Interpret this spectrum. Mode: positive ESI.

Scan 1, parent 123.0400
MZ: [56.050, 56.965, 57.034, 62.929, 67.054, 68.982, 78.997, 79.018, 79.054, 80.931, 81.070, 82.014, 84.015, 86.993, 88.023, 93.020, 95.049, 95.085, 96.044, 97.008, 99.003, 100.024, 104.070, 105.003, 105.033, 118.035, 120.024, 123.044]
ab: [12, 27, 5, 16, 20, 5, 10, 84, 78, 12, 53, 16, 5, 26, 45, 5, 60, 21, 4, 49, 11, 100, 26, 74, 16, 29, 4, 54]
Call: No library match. No confident formula. Fragments with one fitting formula: 67.054 C5H7+, 56.050 C3H6N+. Eluted at 867 s.

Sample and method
Instrument: Q Exactive
This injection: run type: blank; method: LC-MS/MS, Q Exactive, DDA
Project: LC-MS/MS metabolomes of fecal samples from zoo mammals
